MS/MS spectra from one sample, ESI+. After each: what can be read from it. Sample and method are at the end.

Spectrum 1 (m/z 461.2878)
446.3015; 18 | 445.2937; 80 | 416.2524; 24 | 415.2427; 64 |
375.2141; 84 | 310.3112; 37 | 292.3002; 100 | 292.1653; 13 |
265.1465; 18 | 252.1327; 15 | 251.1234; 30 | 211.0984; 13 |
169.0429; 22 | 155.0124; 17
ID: Best ion formula, uncertain: C25H42NaO6+. This scan alone may not settle the call. RT = 377 s

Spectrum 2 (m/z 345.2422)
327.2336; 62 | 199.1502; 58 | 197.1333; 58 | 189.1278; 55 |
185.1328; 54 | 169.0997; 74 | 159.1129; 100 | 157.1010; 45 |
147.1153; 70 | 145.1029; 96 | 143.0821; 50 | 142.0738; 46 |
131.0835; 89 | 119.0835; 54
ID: The ion is C22H33O3+. This scan alone may not settle the call. Much of the strong signal is not assigned to this ion. RT = 387 s

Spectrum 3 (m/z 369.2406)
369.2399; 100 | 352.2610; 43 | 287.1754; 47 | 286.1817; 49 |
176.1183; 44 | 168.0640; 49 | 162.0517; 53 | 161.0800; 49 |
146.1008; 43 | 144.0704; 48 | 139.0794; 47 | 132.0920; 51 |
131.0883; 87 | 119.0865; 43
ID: Low-mass fragments fit 119.0865 C9H11+. RT = 384 s

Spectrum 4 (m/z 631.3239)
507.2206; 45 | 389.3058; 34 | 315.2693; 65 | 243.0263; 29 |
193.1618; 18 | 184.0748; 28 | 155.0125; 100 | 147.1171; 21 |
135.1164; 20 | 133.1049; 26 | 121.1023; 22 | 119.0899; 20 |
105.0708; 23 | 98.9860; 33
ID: Low-mass fragments fit 147.1171 C11H15+, 121.1023 C9H13+, 105.0708 C8H9+. RT = 366 s

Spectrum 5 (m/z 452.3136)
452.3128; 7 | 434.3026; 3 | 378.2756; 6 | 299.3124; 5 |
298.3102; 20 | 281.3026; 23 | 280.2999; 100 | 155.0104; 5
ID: Tentatively the lipid LPE O-17:1 (C22H46NO6P, [M+H]+). RT = 386 s.
Annotated peaks: 452.3128 = precursor; 378.2756 = C19H41NO4P+; 298.3102 = C19H40NO+; 280.2999 = C19H38N+; 155.0104 = C3H8O5P+

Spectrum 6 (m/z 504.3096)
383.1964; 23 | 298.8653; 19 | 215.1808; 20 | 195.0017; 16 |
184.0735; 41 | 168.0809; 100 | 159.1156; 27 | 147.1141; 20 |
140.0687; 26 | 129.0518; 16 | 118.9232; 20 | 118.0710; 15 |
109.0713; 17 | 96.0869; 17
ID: Best ion formula, uncertain: C25H47NO7P+. This scan alone may not settle the call. RT = 364 s

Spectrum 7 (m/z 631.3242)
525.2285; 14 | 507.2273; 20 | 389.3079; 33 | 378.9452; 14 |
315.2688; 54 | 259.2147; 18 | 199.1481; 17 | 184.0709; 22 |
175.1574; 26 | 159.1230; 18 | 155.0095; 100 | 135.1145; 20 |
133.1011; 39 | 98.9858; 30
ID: Low-mass fragments fit 159.1230 C6H15N4O+, 133.1011 C10H13+. RT = 364 s

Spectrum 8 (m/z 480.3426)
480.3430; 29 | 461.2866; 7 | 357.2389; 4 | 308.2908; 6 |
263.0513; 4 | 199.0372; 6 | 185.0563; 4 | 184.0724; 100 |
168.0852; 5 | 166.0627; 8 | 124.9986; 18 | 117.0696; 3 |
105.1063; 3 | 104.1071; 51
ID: Likely the lipid LPC O-16:1 (C24H50NO6P, [M+H]+). RT = 356 s.
Annotated peaks: 480.3430 = precursor; 199.0372 = C5H12O6P+; 185.0563 = C5H14O5P+; 184.0724 = C5H15NO4P+; 166.0627 = C5H13NO3P+; 104.1071 = C5H14NO+

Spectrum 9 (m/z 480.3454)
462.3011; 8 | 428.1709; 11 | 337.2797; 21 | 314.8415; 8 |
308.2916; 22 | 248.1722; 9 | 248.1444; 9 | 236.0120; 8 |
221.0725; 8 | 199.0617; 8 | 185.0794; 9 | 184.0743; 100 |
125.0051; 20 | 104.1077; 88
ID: Likely the lipid LPC O-16:1 (C24H50NO6P, [M+H]+). RT = 356 s.
Annotated peaks: 104.1077 = C5H14NO+

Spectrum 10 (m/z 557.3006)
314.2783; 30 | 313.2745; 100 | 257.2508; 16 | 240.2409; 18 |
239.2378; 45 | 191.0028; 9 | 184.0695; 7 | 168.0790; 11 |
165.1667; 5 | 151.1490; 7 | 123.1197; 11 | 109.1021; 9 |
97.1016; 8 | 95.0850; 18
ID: Tentatively the lipid SQMG 16:0 (C25H48O11S, [M+H]+). RT = 359 s.
Annotated peaks: 313.2745 = C19H37O3+; 239.2378 = C16H31O+; 191.0028 = C2H7O10+; 151.1490 = C11H19+; 109.1021 = C8H13+; 97.1016 = C7H13+; 95.0850 = C7H11+

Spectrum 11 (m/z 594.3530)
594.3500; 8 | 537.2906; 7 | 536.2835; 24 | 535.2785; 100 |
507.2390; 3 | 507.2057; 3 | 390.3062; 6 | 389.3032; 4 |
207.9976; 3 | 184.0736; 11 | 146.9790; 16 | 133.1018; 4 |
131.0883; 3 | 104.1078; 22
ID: Tentatively the lipid LPC 22:4 (C30H54NO7P, [M+Na]+). RT = 375 s.
Annotated peaks: 594.3500 = precursor; 535.2785 = C27H45NaO7P+; 133.1018 = C10H13+; 104.1078 = C5H14NO+

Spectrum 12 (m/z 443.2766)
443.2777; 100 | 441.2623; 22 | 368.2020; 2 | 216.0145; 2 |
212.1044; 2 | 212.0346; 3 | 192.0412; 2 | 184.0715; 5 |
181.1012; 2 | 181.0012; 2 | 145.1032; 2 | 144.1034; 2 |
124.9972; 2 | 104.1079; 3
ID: Best ion formula, uncertain: C25H40NaO5+. Another ion of the same compound would help confirm this. RT = 378 s

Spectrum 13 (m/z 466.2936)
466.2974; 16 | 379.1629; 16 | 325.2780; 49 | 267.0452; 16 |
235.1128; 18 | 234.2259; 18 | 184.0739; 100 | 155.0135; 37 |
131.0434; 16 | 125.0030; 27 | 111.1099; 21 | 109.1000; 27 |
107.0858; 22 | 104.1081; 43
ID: Best ion formula, uncertain: C22H45NO7P+. Class: Glycerophospholipids. RT = 355 s.
Annotated peaks: 466.2974 = precursor; 235.1128 = C17H15O+; 184.0739 = C5H15NO4P+; 109.1000 = C8H13+; 107.0858 = C8H11+; 104.1081 = C5H14NO+

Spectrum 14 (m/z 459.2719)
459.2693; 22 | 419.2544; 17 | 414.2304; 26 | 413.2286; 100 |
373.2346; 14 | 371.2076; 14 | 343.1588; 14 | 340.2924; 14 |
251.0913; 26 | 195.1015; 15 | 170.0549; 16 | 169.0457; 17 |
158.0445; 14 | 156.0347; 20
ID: Neutral losses: C2H6O to 413.2286. Low-mass fragments fit 170.0549 C6H8N3O3+. RT = 367 s

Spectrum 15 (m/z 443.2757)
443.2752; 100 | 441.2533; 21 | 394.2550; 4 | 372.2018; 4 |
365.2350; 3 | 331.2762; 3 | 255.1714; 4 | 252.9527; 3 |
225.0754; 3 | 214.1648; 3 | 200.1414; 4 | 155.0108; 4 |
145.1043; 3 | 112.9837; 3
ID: Best ion formula, uncertain: C25H40NaO5+. RT = 379 s

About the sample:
Sample origin: Oculina patagonica
Mass spectrometer: maXis
Sample: treatment: coral with the two vibrios in the same membrane; material: coral tissue; setting: 20 °C; method: C18 reversed phase, ESI positive, maXis Q-TOF
Study: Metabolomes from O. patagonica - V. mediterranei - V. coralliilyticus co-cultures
